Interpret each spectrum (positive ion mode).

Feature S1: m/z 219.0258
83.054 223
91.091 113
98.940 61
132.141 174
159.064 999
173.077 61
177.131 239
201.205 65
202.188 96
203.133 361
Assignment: Reads as inorganic or metal-containing ion. This scan alone may not settle the call. Estimated probability 0.77. Retention time: 1.9 min.

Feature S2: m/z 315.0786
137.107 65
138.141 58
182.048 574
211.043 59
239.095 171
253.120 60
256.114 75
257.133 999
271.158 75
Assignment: Ion formula probably C10H16N2NaO8+. This scan alone may not settle the call. Much of the strong signal is not assigned to this ion. Retention time: 2.1 min.

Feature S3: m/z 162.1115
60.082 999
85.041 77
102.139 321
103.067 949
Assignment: Ion formula probably C7H16NO3+. This scan alone may not settle the call. Much of the strong signal is not assigned to this ion. Retention time: 2.1 min.

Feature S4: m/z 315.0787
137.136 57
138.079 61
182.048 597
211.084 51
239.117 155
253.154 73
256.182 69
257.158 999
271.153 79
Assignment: Ion formula probably C10H16N2NaO8+. This scan alone may not settle the call. Much of the strong signal is not assigned to this ion. Retention time: 2.4 min.

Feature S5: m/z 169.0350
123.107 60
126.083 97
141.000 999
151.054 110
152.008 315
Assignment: Ion formula probably C5H5N4O3+. This scan alone may not settle the call. Much of the strong signal is not assigned to this ion. Retention time: 2.9 min.

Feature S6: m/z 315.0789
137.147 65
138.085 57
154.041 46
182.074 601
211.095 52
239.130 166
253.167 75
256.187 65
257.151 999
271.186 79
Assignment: Ion formula probably C10H16N2NaO8+. This scan alone may not settle the call. Much of the strong signal is not assigned to this ion. Retention time: 2.9 min.

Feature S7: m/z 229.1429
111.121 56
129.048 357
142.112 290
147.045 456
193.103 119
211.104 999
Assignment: Composition C12H21O4+; not identified further. This scan alone may not settle the call. Much of the strong signal is not assigned to this ion. Retention time: 2.9 min.

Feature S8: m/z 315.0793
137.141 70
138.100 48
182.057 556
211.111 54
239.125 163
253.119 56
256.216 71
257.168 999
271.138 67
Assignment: Composition C10H16N2NaO8+; not identified further. This scan alone may not settle the call. Much of the strong signal is not assigned to this ion. Retention time: 3.7 min.

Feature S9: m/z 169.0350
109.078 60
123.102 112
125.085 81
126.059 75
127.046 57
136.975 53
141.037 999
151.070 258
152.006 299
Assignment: Ion formula probably C5H5N4O3+. This scan alone may not settle the call. Retention time: 3.9 min.

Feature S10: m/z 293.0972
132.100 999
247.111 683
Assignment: Reads as metal adduct ion. This scan alone may not settle the call. Estimated probability 0.79. Retention time: 4.0 min.

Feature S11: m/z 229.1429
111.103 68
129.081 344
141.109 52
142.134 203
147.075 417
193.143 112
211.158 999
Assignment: Ion formula probably C12H21O4+. This scan alone may not settle the call. Much of the strong signal is not assigned to this ion. Retention time: 4.1 min.

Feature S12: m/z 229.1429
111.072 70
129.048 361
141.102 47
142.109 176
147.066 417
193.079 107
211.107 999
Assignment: Composition C12H21O4+; not identified further. This scan alone may not settle the call. Much of the strong signal is not assigned to this ion. Retention time: 4.7 min.

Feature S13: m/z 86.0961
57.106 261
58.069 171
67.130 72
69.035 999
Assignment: Ion formula probably C5H12N+. This scan alone may not settle the call. Much of the strong signal is not assigned to this ion. Retention time: 4.8 min.

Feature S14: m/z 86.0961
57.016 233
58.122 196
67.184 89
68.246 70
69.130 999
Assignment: Ion formula probably C5H12N+. This scan alone may not settle the call. Much of the strong signal is not assigned to this ion. Retention time: 4.8 min.

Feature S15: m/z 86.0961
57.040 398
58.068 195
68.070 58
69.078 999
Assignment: Ion formula probably C5H12N+. This scan alone may not settle the call. Much of the strong signal is not assigned to this ion. Retention time: 4.8 min.

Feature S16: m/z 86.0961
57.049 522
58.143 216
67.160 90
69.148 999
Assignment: Ion formula probably C5H12N+. This scan alone may not settle the call. Much of the strong signal is not assigned to this ion. Retention time: 4.8 min.

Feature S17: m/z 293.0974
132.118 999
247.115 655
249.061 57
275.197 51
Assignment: Ion formula probably C10H17N2O8+. Another ion of the same compound would help confirm this. Much of the strong signal is not assigned to this ion. Retention time: 4.8 min.

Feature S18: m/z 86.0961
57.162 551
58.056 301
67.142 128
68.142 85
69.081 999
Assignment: Ion formula probably C5H12N+. This scan alone may not settle the call. Much of the strong signal is not assigned to this ion. Retention time: 4.9 min.

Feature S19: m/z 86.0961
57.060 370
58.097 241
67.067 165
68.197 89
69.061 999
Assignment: Ion formula probably C5H12N+. This scan alone may not settle the call. Much of the strong signal is not assigned to this ion. Retention time: 4.9 min.

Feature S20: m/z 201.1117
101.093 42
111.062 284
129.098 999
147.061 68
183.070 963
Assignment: Ion formula probably C10H17O4+. This scan alone may not settle the call. Much of the strong signal is not assigned to this ion. Retention time: 5.0 min.

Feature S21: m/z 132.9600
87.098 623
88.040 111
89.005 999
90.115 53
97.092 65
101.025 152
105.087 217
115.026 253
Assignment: Reads as inorganic or metal-containing ion. This scan alone may not settle the call. Estimated probability 0.78. Retention time: 5.1 min.

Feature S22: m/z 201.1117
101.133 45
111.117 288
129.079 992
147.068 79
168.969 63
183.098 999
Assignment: Ion formula probably C10H17O4+. This scan alone may not settle the call. Retention time: 5.4 min.

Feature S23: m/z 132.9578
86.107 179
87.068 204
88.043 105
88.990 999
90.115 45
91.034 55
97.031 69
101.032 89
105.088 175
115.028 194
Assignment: Reads as inorganic or metal-containing ion. This scan alone may not settle the call. Estimated probability 0.67. Retention time: 5.5 min.

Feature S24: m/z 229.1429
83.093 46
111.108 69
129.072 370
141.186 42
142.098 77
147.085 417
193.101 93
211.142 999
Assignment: Ion formula probably C12H21O4+. This scan alone may not settle the call. Much of the strong signal is not assigned to this ion. Retention time: 5.6 min.

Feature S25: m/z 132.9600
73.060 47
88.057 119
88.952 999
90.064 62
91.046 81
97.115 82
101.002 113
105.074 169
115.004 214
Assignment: Reads as inorganic or metal-containing ion. This scan alone may not settle the call. Estimated probability 0.78. Retention time: 5.8 min.

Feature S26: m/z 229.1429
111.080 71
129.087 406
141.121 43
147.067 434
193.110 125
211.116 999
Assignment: Ion formula probably C12H21O4+. This scan alone may not settle the call. Much of the strong signal is not assigned to this ion. Retention time: 6.2 min.

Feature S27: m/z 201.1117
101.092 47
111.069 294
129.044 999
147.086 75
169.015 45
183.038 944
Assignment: Ion formula probably C10H17O4+. This scan alone may not settle the call. Much of the strong signal is not assigned to this ion. Retention time: 6.2 min.

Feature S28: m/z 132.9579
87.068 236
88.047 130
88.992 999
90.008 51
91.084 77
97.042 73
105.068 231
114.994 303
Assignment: Reads as inorganic or metal-containing ion. This scan alone may not settle the call. Estimated probability 0.78. Retention time: 6.3 min.

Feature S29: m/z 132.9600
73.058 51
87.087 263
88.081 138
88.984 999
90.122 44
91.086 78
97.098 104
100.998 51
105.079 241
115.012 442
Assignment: Reads as inorganic or metal-containing ion. This scan alone may not settle the call. Estimated probability 0.78. Retention time: 6.4 min.

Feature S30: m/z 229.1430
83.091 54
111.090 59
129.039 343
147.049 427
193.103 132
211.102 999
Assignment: Ion formula probably C12H21O4+. This scan alone may not settle the call. Much of the strong signal is not assigned to this ion. Retention time: 6.5 min.

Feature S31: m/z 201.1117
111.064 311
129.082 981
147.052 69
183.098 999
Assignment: Ion formula probably C10H17O4+. This scan alone may not settle the call. Retention time: 6.8 min.

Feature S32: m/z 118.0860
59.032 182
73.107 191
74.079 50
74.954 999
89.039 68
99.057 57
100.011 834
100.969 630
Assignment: Ion formula probably C5H12NO2+. Much of the strong signal is not assigned to this ion. Retention time: 7.2 min.

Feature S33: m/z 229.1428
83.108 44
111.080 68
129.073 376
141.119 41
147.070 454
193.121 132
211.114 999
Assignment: Ion formula probably C12H21O4+. This scan alone may not settle the call. Much of the strong signal is not assigned to this ion. Retention time: 7.2 min.

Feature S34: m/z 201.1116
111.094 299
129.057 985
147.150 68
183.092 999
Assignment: Ion formula probably C10H17O4+. This scan alone may not settle the call. Much of the strong signal is not assigned to this ion. Retention time: 7.2 min.

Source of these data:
Organism: Homo sapiens
Mass spectrometer: LTQ Orbitrap Velos (Thermo Scientific)
Preparation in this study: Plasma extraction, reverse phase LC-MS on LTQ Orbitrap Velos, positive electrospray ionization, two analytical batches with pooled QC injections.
This injection: material: maternal plasma
Data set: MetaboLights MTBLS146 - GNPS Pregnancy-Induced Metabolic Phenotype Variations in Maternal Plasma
Keywords: Homo sapiens
MassIVE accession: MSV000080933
